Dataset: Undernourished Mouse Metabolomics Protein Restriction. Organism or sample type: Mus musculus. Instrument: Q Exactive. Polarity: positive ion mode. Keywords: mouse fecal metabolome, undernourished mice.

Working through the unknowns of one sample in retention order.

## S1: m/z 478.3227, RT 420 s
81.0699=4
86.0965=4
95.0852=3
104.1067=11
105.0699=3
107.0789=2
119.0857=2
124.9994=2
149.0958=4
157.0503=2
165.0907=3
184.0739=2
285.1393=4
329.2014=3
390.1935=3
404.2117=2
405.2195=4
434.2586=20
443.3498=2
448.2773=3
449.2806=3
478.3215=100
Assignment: By mass alone: 119.0857 C9H11+, 105.0699 C8H9+, 104.1067 C5H14NO+, 95.0852 C7H11+, 86.0965 C5H12N+, 81.0699 C6H9+. No formula scored well. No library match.

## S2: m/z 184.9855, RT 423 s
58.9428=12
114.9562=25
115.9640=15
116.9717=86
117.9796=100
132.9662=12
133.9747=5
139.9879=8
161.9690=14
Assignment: Reads as inorganic or metal-containing ion.

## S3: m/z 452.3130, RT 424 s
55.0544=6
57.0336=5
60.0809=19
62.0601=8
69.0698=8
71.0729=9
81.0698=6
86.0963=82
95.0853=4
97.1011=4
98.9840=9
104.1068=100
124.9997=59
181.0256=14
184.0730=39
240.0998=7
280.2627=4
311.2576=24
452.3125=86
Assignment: C22H47NO6P+; most likely C22H46NO6P as [M+H]+. No structure assigned. Likely class: Glycerophospholipids.
Fragment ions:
m/z 452.3125 C22H47NO6P+ (precursor)
m/z 311.2576 C19H35O3+
m/z 280.2627 C18H34NO+
m/z 240.0998 C8H19NO5P+
m/z 184.0730 C5H15NO4P+
m/z 181.0256 C5H10O5P+
m/z 124.9997 C2H6O4P+
m/z 104.1068 C5H14NO+
m/z 98.9840 H4O4P+
m/z 97.1011 C7H13+
m/z 95.0853 C7H11+
m/z 86.0963 C5H12N+
m/z 81.0698 C6H9+
m/z 69.0698 C5H9+
m/z 62.0601 C2H8NO+
m/z 60.0809 C3H10N+
m/z 57.0336 C3H5O+
m/z 55.0544 C4H7+

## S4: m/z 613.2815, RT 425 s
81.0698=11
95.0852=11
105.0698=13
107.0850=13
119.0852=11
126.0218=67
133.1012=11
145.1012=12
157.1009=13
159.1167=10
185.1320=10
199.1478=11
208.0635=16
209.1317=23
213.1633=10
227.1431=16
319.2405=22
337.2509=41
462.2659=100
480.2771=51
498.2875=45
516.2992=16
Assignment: Tentatively 3-Sulfocholyltaurine, CC(CCC(=O)NCCS(=O)(=O)O)C1CCC2C3C(O)CC4CC(OS(=O)(=O)O)CCC4(C)C3CC(O)C12C or a related isomer (C26H45NO10S2, [M+NH4]+). Likely class: Steroids and steroid derivatives.
Fragment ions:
m/z 516.2992 C26H46NO7S+ (H3NO3S lost)
m/z 227.1431 C16H19O+
m/z 213.1633 C16H21+
m/z 208.0635 C7H14NO4S+
m/z 199.1478 C15H19+
m/z 185.1320 C14H17+
m/z 159.1167 C12H15+
m/z 157.1009 C12H13+
m/z 145.1012 C11H13+
m/z 133.1012 C10H13+
m/z 126.0218 C2H8NO3S+
m/z 119.0852 C9H11+
m/z 107.0850 C8H11+
m/z 105.0698 C8H9+
m/z 95.0852 C7H11+
m/z 81.0698 C6H9+
Structure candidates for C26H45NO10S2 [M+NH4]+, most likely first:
3-Sulfocholyltaurine, CC(CCC(=O)NCCS(=O)(=O)O)C1CCC2C3C(O)CC4CC(OS(=O)(=O)O)CCC4(C)C3CC(O)C12C: 26%
CC(CCC(=O)NCCS(=O)(=O)O)C1CCC2C3C(OS(=O)(=O)O)CC4CC(O)CCC4(C)C3CC(O)C12C: 16%
something else: 58%

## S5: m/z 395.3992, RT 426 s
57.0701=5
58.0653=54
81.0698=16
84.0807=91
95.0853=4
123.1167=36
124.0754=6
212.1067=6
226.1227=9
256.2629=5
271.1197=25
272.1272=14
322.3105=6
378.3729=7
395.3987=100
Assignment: Likely N-(2,2,6,6-tetramethylpiperidin-4-yl)hexadecanamide, CCCCCCCCCCCCCCCC(=O)NC1CC(C)(C)NC(C)(C)C1 or a close isomer (C25H50N2O, [M+H]+).
Fragment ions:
m/z 395.3987 C25H51N2O+ (precursor)
m/z 378.3729 C25H48NO+ (NH3 lost)
m/z 322.3105 C21H40NO+ (C4H11N lost)
m/z 256.2629 C16H34NO+
m/z 124.0754 C7H10NO+
m/z 123.1167 C9H15+
m/z 95.0853 C7H11+
m/z 84.0807 C5H10N+
m/z 81.0698 C6H9+
m/z 58.0653 C3H8N+
m/z 57.0701 C4H9+
Structure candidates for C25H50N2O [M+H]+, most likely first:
N-(2,2,6,6-tetramethylpiperidin-4-yl)hexadecanamide, CCCCCCCCCCCCCCCC(=O)NC1CC(C)(C)NC(C)(C)C1: 73%
something else: 27%

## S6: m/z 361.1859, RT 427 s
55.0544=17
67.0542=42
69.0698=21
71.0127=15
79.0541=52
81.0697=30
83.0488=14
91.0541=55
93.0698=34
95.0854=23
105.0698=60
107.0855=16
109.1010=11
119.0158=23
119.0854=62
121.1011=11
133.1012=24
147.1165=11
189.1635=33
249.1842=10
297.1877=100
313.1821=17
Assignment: Neutral losses: CH4S to 313.1821. By mass alone: 147.1165 C11H15+, 133.1012 C10H13+, 121.1011 C9H13+, 119.0854 C9H11+, 109.1010 C8H13+, 107.0855 C8H11+, 105.0698 C8H9+, 95.0854 C7H11+, 93.0698 C7H9+, 91.0541 C7H7+, 81.0697 C6H9+, 79.0541 C6H7+, 71.0127 C3H3O2+, 69.0698 C5H9+, 67.0542 C5H7+, 55.0544 C4H7+. Ranked ion formulas (unconfirmed): C18H33O3S2+ 0.31. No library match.

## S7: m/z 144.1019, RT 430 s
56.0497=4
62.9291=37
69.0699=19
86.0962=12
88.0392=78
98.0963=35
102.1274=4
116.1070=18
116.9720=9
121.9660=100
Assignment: Best ion formula, uncertain: C7H14NO2+.
Fragment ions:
m/z 116.1070 C6H14NO+ (CO lost)
m/z 98.0963 C6H12N+ (CH2O2 lost)
m/z 88.0392 C3H6NO2+ (C4H8 lost)
m/z 86.0962 C5H12N+ (C2H2O2 lost)
m/z 69.0699 C5H9+ (C2H5NO2 lost)
m/z 56.0497 C3H6N+ (C4H8O2 lost)

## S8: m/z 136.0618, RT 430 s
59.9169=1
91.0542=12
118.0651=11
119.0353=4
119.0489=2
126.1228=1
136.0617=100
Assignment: Composition C5H6N5+; not identified further.
